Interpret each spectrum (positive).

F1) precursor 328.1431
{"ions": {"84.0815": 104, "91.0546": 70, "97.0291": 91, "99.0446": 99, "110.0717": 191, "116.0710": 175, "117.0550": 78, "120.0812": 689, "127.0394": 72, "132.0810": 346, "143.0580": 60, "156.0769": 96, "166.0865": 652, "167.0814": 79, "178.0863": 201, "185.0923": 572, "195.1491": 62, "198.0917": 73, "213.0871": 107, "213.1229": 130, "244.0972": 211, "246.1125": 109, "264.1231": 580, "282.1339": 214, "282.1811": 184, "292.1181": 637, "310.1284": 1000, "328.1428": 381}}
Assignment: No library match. No confident formula. By mass alone: 156.0769 C6H10N3O2+, 132.0810 C9H10N+, 127.0394 C6H7O3+, 120.0812 C8H10N+, 117.0550 C5H9O3+, 116.0710 C5H10NO2+, 99.0446 C5H7O2+, 97.0291 C5H5O2+, 91.0546 C7H7+, 84.0815 C5H10N+. Elutes at 43 s.

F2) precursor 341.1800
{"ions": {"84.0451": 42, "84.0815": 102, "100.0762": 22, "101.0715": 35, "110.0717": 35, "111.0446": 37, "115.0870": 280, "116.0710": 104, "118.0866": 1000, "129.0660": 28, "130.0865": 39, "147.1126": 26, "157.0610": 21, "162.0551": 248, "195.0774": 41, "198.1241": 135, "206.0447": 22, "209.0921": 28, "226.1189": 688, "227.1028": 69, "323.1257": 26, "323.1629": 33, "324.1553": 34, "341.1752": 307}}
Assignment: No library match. No confident formula. By mass alone: 118.0866 C5H12NO2+, 116.0710 C5H10NO2+, 115.0870 C5H11N2O+, 84.0815 C5H10N+. Elutes at 36 s.

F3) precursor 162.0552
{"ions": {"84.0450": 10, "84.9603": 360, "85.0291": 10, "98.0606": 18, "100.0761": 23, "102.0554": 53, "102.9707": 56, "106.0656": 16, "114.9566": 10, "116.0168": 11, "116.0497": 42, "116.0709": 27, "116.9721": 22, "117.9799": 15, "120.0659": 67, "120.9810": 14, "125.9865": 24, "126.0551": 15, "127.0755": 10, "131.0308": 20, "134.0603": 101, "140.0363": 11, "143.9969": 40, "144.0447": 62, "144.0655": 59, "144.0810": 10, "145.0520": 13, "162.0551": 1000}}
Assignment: C9H8NO2+; most likely C9H7NO2 as [M+H]+. No structure assigned. Elutes at 65 s.

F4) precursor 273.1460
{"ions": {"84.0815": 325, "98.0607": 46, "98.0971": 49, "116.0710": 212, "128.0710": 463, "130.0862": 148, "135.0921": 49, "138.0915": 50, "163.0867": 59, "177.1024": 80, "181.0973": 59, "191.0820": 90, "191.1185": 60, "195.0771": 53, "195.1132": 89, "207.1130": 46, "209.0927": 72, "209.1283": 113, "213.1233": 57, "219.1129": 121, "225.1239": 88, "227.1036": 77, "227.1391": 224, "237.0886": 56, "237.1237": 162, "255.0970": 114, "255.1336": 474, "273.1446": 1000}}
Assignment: Ion formula probably C12H21N2O5+. (p = 0.78). Elutes at 35 s.
Peak assignments: m/z 84.0815 C5H10N+; m/z 98.0607 C5H8NO+; m/z 98.0971 C6H12N+; m/z 116.0710 C5H10NO2+; m/z 128.0710 C6H10NO2+; m/z 130.0862 C6H12NO2+; m/z 135.0921 C8H11N2+; m/z 138.0915 C8H12NO+; m/z 163.0867 C9H11N2O+; m/z 177.1024 C10H13N2O+ (C2H8O4 lost); m/z 181.0973 C9H13N2O2+ (C3H8O3 lost); m/z 191.0820 C10H11N2O2+ (C2H10O3 lost); m/z 191.1185 C11H15N2O+ (CH6O4 lost); m/z 195.0771 C9H11N2O3+ (C3H10O2 lost); m/z 195.1132 C10H15N2O2+ (C2H6O3 lost); m/z 207.1130 C11H15N2O2+ (CH6O3 lost); m/z 209.0927 C10H13N2O3+ (C2H8O2 lost); m/z 209.1283 C11H17N2O2+ (CH2O2 + H2O lost); m/z 213.1233 C10H17N2O3+ (C2H4O2 lost); m/z 219.1129 C12H15N2O2+ (3 H2O lost); m/z 225.1239 C11H17N2O3+ (CH4O2 lost); m/z 227.1036 C10H15N2O4+ (C2H6O lost); m/z 227.1391 C11H19N2O3+ (CH2O2 lost); m/z 237.1237 C12H17N2O3+ (2 H2O lost); m/z 255.1336 C12H19N2O4+ (H2O lost); m/z 273.1446 precursor

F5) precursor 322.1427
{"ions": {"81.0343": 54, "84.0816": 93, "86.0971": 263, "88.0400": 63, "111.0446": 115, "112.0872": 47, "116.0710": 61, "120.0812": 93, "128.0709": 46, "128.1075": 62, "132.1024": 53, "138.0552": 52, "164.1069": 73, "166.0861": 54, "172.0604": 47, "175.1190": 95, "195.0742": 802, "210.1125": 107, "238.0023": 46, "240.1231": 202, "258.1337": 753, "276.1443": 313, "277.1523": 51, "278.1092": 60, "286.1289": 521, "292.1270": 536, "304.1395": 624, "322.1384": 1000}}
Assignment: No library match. No confident formula. By mass alone: 138.0552 C7H8NO2+, 132.1024 C6H14NO2+, 128.1075 C7H14NO+, 128.0709 C6H10NO2+, 120.0812 C8H10N+, 116.0710 C5H10NO2+, 112.0872 C5H10N3+, 111.0446 C6H7O2+, 88.0400 C3H6NO2+, 86.0971 C5H12N+, 84.0816 C5H10N+, 81.0343 C5H5O+. Elutes at 40 s.

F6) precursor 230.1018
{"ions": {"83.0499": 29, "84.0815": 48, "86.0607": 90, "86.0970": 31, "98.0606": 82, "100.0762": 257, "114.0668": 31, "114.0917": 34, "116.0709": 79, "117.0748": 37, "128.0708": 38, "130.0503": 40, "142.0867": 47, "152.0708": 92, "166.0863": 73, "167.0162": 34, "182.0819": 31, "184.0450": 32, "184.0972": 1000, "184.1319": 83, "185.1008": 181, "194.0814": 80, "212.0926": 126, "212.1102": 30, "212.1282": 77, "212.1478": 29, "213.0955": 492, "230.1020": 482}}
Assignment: Ion formula probably C10H16NO5+. Likely class: Carboxylic acids and derivatives. (p = 0.86). Elutes at 45 s.
Peak assignments: m/z 84.0815 C5H10N+; m/z 86.0607 C4H8NO+; m/z 98.0606 C5H8NO+; m/z 100.0762 C5H10NO+; m/z 116.0709 C5H10NO2+; m/z 130.0503 C5H8NO3+; m/z 142.0867 C7H12NO2+ (C3H4O3 lost); m/z 152.0708 C8H10NO2+ (C2H6O3 lost); m/z 166.0863 C9H12NO2+ (CH2O2 + H2O lost); m/z 184.0972 C9H14NO3+ (CH2O2 lost); m/z 194.0814 C10H12NO3+ (2 H2O lost); m/z 212.0926 C10H14NO4+ (H2O lost); m/z 230.1020 precursor

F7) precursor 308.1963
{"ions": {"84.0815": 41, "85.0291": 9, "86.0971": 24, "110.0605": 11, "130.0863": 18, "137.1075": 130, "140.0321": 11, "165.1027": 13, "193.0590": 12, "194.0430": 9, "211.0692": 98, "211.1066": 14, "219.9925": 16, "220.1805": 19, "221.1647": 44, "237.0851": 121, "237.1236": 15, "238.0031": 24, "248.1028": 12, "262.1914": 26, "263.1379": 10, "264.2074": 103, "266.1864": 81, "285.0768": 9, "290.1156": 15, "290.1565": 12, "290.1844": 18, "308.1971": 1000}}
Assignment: C16H26N3O3+; most likely C16H25N3O3 as [M+H]+. No structure assigned. (p = 0.86). Elutes at 60 s.
Ranked candidates for C16H25N3O3 [M+H]+: CC(=O)NC(CCCCNCCCc1cccnc1)C(=O)O (in silico) (15%); CC(=O)NC(CCCCN=c1cc(C)n(C)c(C)c1)C(=O)O (in silico) (3%); something else (82%)
Peak assignments: m/z 84.0815 C5H10N+; m/z 85.0291 C4H5O2+; m/z 86.0971 C5H12N+; m/z 110.0605 C6H8NO+; m/z 130.0863 C6H12NO2+; m/z 137.1075 C8H13N2+; m/z 165.1027 C9H13N2O+; m/z 220.1805 C13H22N3+ (C3H4O3 lost); m/z 221.1647 C13H21N2O+ (C3H5NO2 lost); m/z 237.1236 C12H17N2O3+ (C4H9N lost); m/z 262.1914 C15H24N3O+ (CH2O2 lost); m/z 264.2074 C15H26N3O+ (CO2 lost); m/z 266.1864 C14H24N3O2+ (C2H2O lost); m/z 308.1971 precursor

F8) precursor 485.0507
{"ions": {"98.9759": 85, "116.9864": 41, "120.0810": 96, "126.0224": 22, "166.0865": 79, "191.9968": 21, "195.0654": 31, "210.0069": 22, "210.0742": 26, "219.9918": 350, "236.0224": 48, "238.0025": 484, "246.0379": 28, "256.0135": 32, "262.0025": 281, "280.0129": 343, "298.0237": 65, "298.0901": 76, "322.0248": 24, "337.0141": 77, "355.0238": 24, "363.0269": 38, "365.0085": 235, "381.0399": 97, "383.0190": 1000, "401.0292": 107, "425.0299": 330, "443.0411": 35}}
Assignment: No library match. No confident formula. Losses from the precursor: C2H4O2 to 425.0299. By mass alone: 120.0810 C8H10N+. Elutes at 42 s.

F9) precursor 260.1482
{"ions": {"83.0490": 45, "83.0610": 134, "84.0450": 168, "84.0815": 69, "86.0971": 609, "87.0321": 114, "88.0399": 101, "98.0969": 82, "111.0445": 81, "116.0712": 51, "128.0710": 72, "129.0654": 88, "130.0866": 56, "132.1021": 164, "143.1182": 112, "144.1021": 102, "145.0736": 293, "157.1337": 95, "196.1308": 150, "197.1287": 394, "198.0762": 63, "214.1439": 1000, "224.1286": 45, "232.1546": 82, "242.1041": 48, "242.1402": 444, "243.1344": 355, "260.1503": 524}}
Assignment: Ion formula probably C12H22NO5+. (p = 0.74). Elutes at 49 s.
Peak assignments: m/z 83.0490 C5H7O+; m/z 84.0450 C4H6NO+; m/z 84.0815 C5H10N+; m/z 86.0971 C5H12N+; m/z 88.0399 C3H6NO2+; m/z 98.0969 C6H12N+; m/z 111.0445 C6H7O2+; m/z 116.0712 C5H10NO2+; m/z 128.0710 C6H10NO2+; m/z 130.0866 C6H12NO2+; m/z 132.1021 C6H14NO2+; m/z 144.1021 C7H14NO2+; m/z 198.0762 C9H12NO4+ (C3H10O lost); m/z 214.1439 C11H20NO3+ (CH2O2 lost); m/z 224.1286 C12H18NO3+ (2 H2O lost); m/z 232.1546 C11H22NO4+ (CO lost); m/z 242.1402 C12H20NO4+ (H2O lost); m/z 260.1503 precursor

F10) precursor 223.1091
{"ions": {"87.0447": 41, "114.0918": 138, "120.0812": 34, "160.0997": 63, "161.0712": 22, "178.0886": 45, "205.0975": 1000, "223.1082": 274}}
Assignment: C11H15N2O3+; most likely C11H14N2O3 as [M+H]+. No structure assigned. (p = 0.88). Elutes at 62 s.
Peak assignments: m/z 87.0447 C4H7O2+; m/z 114.0918 C6H12NO+; m/z 205.0975 C11H13N2O2+ (H2O lost); m/z 223.1082 precursor

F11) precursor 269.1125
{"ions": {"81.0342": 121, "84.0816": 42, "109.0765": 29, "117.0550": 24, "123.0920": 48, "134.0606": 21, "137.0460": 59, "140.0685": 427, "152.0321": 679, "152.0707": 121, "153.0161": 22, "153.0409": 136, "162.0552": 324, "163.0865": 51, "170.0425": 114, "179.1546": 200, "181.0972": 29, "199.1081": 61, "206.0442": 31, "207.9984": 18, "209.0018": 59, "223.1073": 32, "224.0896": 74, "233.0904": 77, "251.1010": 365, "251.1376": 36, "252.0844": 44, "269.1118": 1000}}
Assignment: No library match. No confident formula. By mass alone: 137.0460 C5H5N4O+, 123.0920 C7H11N2+, 84.0816 C5H10N+, 81.0342 C5H5O+. Elutes at 47 s.

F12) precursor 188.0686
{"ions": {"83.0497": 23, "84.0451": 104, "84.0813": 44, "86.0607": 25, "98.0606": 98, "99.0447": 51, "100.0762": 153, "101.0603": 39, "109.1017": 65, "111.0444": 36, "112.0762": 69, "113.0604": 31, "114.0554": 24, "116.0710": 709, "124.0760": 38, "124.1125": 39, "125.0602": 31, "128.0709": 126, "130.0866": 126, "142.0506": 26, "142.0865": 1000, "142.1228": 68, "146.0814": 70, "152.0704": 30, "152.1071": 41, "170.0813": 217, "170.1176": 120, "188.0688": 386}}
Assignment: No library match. No confident formula. By mass alone: 116.0710 C5H10NO2+, 112.0762 C6H10NO+, 100.0762 C5H10NO+, 99.0447 C5H7O2+, 98.0606 C5H8NO+, 84.0451 C4H6NO+. Elutes at 52 s.

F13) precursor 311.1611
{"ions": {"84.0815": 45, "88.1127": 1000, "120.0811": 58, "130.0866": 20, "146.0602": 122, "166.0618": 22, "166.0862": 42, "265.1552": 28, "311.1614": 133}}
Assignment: C15H23N2O5+; most likely C15H22N2O5 as [M+H]+. No structure assigned. (p = 0.78). Elutes at 39 s.
Ranked candidates for C15H22N2O5 [M+H]+: NCCCCC(NC(Cc1ccc(O)cc1)C(=O)O)C(=O)O (40%); NC(CCCCNC(Cc1ccc(O)cc1)C(=O)O)C(=O)O (23%); something else (37%)
Peak assignments: m/z 84.0815 C5H10N+; m/z 88.1127 C5H14N+; m/z 120.0811 C8H10N+; m/z 146.0602 C9H8NO+; m/z 166.0862 C9H12NO2+; m/z 311.1614 precursor

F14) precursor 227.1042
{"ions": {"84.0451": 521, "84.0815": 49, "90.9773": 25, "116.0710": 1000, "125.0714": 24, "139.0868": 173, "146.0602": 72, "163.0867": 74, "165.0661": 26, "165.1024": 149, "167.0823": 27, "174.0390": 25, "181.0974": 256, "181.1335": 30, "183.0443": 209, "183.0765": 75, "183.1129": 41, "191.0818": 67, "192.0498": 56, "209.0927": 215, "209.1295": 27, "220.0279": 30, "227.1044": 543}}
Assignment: C10H15N2O4+; most likely C10H14N2O4 as [M+H]+. No structure assigned. Likely class: Carboxylic acids and derivatives. (p = 0.83). Elutes at 68 s.
Ranked candidates for C10H14N2O4 [M+H]+: PyroGlu-Pro, O=C1CCC(C(=O)N2CCCC2C(=O)O)N1 (29%); CC1=NC(C(=O)N2CCCC2C(=O)O)CO1 (5%); Cyclo(Pro-Glu), O=C(O)CCC1NC(=O)C2CCCN2C1=O (3%); something else (63%)
Peak assignments: m/z 84.0451 C4H6NO+; m/z 84.0815 C5H10N+; m/z 116.0710 C5H10NO2+; m/z 139.0868 C7H11N2O+ (C3H4O3 lost); m/z 146.0602 C9H8NO+ (CH7NO3 lost); m/z 163.0867 C9H11N2O+ (CH2O2 + H2O lost); m/z 165.1024 C9H13N2O+ (CH2O3 lost); m/z 181.0974 C9H13N2O2+ (CH2O2 lost); m/z 183.0765 C8H11N2O3+ (C2H4O lost); m/z 183.1129 C9H15N2O2+ (CO2 lost); m/z 191.0818 C10H11N2O2+ (2 H2O lost); m/z 209.0927 C10H13N2O3+ (H2O lost); m/z 227.1044 precursor

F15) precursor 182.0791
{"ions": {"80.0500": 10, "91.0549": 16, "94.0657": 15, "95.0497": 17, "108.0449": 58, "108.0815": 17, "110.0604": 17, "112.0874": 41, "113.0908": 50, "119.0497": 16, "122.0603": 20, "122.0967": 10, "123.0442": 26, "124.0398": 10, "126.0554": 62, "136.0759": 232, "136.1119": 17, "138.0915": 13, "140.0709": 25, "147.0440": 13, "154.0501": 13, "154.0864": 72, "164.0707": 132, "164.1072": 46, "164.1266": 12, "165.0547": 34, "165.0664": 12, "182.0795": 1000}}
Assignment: Ion formula probably C7H13NNaO3+. This spectrum alone may not be enough to confirm it. Elutes at 64 s.

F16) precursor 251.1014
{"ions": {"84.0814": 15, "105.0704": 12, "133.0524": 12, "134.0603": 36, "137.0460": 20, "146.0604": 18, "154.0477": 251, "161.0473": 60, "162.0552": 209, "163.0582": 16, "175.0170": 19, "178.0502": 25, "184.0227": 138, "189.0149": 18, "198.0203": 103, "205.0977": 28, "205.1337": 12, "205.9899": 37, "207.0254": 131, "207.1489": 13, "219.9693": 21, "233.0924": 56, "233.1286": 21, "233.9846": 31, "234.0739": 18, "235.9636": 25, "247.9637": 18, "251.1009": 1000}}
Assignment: C10H16N2NaO4+; most likely C10H16N2O4 as [M+Na]+. No structure assigned. Likely class: Carboxylic acids and derivatives. Another ion of the same compound would help confirm this. (p = 0.87). Elutes at 46 s.
Peak assignments: m/z 84.0814 C5H10N+; m/z 105.0704 C8H9+; m/z 134.0603 C8H8NO+; m/z 146.0604 C9H8NO+; m/z 154.0477 C5H9NNaO3+ (C5H7NO lost); m/z 161.0473 C9H7NO2+•; m/z 162.0552 C9H8NO2+ (CH8NNaO2 lost); m/z 178.0502 C9H8NO3+ (CH8NNaO lost); m/z 234.0739 C10H13NNaO4+ (NH3 lost); m/z 251.1009 precursor

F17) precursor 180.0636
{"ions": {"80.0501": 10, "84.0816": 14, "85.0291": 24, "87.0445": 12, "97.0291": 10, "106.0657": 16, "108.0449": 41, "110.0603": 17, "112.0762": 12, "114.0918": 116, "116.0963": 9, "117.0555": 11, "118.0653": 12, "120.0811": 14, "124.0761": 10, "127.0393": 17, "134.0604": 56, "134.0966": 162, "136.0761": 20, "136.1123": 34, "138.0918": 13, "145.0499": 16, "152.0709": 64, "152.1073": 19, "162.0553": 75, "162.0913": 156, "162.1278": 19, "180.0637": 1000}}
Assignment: Ion formula probably C7H11NNaO3+. This scan alone may not settle the call. Elutes at 59 s.

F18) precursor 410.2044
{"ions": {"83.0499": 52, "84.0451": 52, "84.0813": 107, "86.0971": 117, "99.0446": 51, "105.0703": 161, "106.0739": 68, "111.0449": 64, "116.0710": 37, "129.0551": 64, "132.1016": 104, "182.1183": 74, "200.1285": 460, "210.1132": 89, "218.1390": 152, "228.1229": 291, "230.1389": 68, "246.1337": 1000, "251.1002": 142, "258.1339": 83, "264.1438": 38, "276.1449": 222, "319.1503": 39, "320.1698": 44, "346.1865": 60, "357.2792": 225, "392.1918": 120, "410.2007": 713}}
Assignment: C17H32NO10+; most likely C17H31NO10 as [M+H]+. No structure assigned. (p = 0.87). Elutes at 60 s.
Peak assignments: m/z 83.0499 C5H7O+; m/z 84.0451 C4H6NO+; m/z 84.0813 C5H10N+; m/z 86.0971 C5H12N+; m/z 99.0446 C5H7O2+; m/z 105.0703 C8H9+; m/z 111.0449 C6H7O2+; m/z 129.0551 C6H9O3+; m/z 132.1016 C6H14NO2+; m/z 182.1183 C10H16NO2+; m/z 200.1285 C10H18NO3+; m/z 210.1132 C11H16NO3+; m/z 218.1390 C10H20NO4+; m/z 228.1229 C11H18NO4+; m/z 230.1389 C11H20NO4+; m/z 246.1337 C11H20NO5+; m/z 258.1339 C12H20NO5+; m/z 276.1449 C12H22NO6+; m/z 320.1698 C14H26NO7+ (C3H6O3 lost); m/z 346.1865 C16H28NO7+ (CH2O2 + H2O lost); m/z 392.1918 C17H30NO9+ (H2O lost); m/z 410.2007 precursor

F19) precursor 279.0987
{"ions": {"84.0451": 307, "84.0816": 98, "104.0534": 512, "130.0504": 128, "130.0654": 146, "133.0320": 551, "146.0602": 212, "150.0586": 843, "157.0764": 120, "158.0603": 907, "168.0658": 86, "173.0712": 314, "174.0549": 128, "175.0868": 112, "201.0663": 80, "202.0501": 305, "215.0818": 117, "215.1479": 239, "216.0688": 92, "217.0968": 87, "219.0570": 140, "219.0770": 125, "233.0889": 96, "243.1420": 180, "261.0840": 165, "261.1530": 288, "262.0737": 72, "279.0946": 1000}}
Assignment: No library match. No confident formula. Losses from the precursor: C2H4O2 to 219.0770. By mass alone: 157.0764 C10H9N2+, 130.0654 C9H8N+, 130.0504 C5H8NO3+, 84.0816 C5H10N+, 84.0451 C4H6NO+. Elutes at 55 s.

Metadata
Source: Mus musculus
Instrument: Q Exactive
Study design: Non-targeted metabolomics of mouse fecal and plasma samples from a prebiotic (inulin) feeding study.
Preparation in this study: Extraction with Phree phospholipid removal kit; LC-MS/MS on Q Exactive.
Material: feces
Extract: Phree phospholipid removal kit
Treatment: inulin prebiotic
Project: Plasma and Fecal Samples
Keywords: metabolomics, plasma
